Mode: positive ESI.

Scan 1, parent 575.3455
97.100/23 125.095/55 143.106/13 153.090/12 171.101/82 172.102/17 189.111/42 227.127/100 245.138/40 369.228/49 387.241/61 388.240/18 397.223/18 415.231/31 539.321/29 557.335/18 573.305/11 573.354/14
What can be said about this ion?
Best ion formula, uncertain: C29H51O11+. tR 5.4 min.
Annotated peaks: 539.321: C29H47O9+; 415.231: C21H35O8+; 397.223: C21H33O7+; 369.228: C20H33O6+; 245.138: C12H21O5+; 227.127: C12H19O4+; 189.111: C9H17O4+; 171.101: C9H15O3+; 153.090: C9H13O2+; 143.106: C8H15O2+; 125.095: C8H13O+; 97.100: C7H13+

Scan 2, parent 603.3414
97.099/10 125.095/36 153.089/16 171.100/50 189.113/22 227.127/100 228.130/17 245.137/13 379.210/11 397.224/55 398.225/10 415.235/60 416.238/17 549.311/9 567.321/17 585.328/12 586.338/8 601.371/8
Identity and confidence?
Best ion formula, uncertain: C30H51O12+. tR 5.5 min.
Annotated peaks: 585.328: C30H49O11+; 379.210: C21H31O6+; 245.137: C12H21O5+; 227.127: C12H19O4+; 189.113: C9H17O4+; 171.100: C9H15O3+; 153.089: C9H13O2+; 125.095: C8H13O+; 97.099: C7H13+

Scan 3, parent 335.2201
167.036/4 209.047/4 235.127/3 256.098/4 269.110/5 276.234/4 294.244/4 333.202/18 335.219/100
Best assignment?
Best ion formula, uncertain: C20H31O4+. This scan alone may not settle the call. tR 5.6 min.

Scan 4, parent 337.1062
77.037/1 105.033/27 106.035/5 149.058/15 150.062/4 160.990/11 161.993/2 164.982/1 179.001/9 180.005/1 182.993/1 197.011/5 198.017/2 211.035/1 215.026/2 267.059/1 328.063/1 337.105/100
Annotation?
[M+Na]+ of C18H18O5, probably Diethylene glycol dibenzoate, O=C(OCCOCCOC(=O)c1ccccc1)c1ccccc1. Likely class: Benzene and substituted derivatives. tR 5.7 min.
Annotated peaks: 337.105: C18H18NaO5+ (precursor); 149.058: C9H9O2+ (piece *CCOC(=O)c1ccccc1); 105.033: C7H5O+ benzoyl
Chance of each structure for C18H18O5 [M+Na]+: Diethylene glycol dibenzoate, O=C(OCCOCCOC(=O)c1ccccc1)c1ccccc1 0.86; not listed 0.14

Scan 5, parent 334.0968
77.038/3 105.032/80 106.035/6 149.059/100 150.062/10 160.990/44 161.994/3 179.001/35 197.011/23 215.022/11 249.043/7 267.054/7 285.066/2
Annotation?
No confident formula. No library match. tR 5.7 min.

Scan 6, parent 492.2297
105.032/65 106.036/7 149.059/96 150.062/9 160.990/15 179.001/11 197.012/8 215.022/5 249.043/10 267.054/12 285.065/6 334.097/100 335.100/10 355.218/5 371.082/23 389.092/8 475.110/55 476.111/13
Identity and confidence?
Best ion formula, uncertain: C25H34NO9+. Another ion of the same compound would help confirm this. Much of the strong signal is not assigned to this ion. tR 5.7 min.

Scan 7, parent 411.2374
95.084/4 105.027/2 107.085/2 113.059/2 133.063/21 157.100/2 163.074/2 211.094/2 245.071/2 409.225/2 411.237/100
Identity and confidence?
Small ions: 107.085 C8H11+. Candidate ion formulas, none certain: C17H35N2O9+ (93% of fragment height). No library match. tR 5.8 min.

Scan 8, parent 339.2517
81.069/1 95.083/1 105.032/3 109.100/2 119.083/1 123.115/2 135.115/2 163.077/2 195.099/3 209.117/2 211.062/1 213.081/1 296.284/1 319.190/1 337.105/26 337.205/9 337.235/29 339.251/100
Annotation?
Ion formula C18H36NaO4+; adduct and structure open. Another ion of the same compound would help confirm this. tR 5.8 min.

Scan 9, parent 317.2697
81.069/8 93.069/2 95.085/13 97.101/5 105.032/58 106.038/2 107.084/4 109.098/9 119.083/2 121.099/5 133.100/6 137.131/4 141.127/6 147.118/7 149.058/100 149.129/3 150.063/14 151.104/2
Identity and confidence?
C18H37O4+; most likely C18H36O4 as [M+H]+. No structure assigned. Much of the strong signal is not assigned to this ion. tR 5.9 min.

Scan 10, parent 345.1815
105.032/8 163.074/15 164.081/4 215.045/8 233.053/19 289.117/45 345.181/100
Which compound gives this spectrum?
C15H31NaO5P+; most likely C15H31O5P as [M+Na]+. No structure assigned. tR 6.1 min.
Annotated peaks: 345.181: C15H31NaO5P+ (precursor); 289.117: C11H23NaO5P+; 233.053: C7H15NaO5P+; 163.074: C10H11O2+
Chance of each structure for C15H31O5P [M+Na]+: butyl 3-dibutoxyphosphorylpropanoate, CCCCOC(=O)CCP(=O)(OCCCC)OCCCC 0.46; butyl 2-dibutoxyphosphorylpropanoate, CCCCOC(=O)C(C)P(=O)(OCCCC)OCCCC 0.07; not listed 0.47

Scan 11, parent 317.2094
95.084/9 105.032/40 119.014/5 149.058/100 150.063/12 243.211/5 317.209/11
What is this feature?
Candidate ion formulas, none certain: C18H30NaO3+ (92% of fragment height). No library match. tR 6.1 min.

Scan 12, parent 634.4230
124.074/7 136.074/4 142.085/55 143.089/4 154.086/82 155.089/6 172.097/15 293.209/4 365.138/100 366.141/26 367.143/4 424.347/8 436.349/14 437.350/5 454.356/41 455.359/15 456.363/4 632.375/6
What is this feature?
Losses from the precursor: C6H12O6 to 454.356. Candidate ion formulas, none certain: C38H56N3O5+ (83% of fragment height). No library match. tR 6.2 min.

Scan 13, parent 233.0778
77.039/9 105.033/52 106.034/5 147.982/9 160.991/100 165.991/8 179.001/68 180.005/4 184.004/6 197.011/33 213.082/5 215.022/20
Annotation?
Best ion formula, uncertain: C11H14NaO4+. This scan alone may not settle the call. Much of the strong signal is not assigned to this ion. tR 6.2 min.

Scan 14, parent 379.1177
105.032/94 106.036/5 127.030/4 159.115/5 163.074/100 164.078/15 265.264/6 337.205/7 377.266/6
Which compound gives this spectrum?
C20H20NaO6+; most likely C20H20O6 as [M+Na]+. No structure assigned. Likely class: Benzene and substituted derivatives. This scan alone may not settle the call. tR 6.3 min.
Annotated peaks: 163.074: C10H11O2+

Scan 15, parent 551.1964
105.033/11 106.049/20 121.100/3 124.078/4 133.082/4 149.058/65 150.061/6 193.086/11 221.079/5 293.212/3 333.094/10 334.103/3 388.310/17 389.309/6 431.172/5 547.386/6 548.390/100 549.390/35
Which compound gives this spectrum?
Best ion formula, uncertain: C30H31O10+. This scan alone may not settle the call. Much of the strong signal is not assigned to this ion. tR 6.3 min.

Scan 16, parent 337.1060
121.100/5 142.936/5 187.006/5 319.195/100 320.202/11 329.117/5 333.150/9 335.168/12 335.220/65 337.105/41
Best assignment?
Best ion formula, uncertain: C18H18NaO5+. Another ion of the same compound would help confirm this. Much of the strong signal is not assigned to this ion. tR 6.3 min.

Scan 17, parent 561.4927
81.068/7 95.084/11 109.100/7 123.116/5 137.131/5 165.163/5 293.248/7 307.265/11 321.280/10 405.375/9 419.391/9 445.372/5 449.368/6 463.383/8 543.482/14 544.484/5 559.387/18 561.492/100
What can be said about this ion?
Small ions: 165.163 C12H21+. No confident formula. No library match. tR 6.3 min.

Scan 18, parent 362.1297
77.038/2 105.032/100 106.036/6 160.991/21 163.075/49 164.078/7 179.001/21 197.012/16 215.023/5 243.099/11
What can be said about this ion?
No confident formula. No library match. tR 6.4 min.

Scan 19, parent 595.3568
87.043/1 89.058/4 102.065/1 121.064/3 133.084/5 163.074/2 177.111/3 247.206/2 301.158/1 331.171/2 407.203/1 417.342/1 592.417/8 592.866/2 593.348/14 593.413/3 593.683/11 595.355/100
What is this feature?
Small ions: 89.058 C4H9O2+, 87.043 C4H7O2+. Possible markers: 89.058 (polyethylene glycol unit). No confident formula. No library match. tR 6.4 min.

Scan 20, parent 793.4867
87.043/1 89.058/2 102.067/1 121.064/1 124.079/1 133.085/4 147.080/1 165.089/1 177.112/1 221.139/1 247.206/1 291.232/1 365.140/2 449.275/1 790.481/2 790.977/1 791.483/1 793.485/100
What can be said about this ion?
Small ions: 89.058 C4H9O2+, 87.043 C4H7O2+. Possible markers: 89.058 (polyethylene glycol unit). No confident formula. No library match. tR 6.4 min.

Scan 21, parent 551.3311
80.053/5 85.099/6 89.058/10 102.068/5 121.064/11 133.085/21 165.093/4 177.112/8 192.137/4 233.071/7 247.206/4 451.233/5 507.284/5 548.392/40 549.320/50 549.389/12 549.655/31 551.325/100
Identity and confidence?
Small ions: 89.058 C4H9O2+, 85.099 C6H13+. Possible markers: 89.058 (polyethylene glycol unit). No confident formula. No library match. tR 6.4 min.

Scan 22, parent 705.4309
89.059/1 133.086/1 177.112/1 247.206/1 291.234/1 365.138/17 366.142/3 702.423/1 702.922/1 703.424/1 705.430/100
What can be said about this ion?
No confident formula. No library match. tR 6.5 min.

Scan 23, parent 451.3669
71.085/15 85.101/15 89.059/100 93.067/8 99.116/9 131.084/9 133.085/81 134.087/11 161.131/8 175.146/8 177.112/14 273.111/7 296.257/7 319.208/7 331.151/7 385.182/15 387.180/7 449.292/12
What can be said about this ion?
Small ions: 99.116 C7H15+, 89.059 C4H9O2+, 85.101 C6H13+, 71.085 C5H11+. Possible markers: 89.059 (polyethylene glycol unit). No confident formula. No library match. tR 6.6 min.

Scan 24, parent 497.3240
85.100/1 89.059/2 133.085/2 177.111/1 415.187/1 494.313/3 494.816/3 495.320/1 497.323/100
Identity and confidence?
Small ions: 89.059 C4H9O2+, 85.100 C6H13+. Possible markers: 89.059 (polyethylene glycol unit). No confident formula. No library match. tR 6.7 min.

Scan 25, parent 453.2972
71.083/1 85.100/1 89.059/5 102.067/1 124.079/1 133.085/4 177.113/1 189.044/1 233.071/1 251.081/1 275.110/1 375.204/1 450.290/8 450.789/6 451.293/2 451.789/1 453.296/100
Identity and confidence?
Small ions: 89.059 C4H9O2+, 85.100 C6H13+, 71.083 C5H11+. Possible markers: 89.059 (polyethylene glycol unit). No confident formula. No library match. tR 6.7 min.

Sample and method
Sample origin: Homo sapiens
Acquired on: maXis
Treatment: before probiotic supplement
Method: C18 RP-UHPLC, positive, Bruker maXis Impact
Material: rectal swab
Clinical group: pregnant
Data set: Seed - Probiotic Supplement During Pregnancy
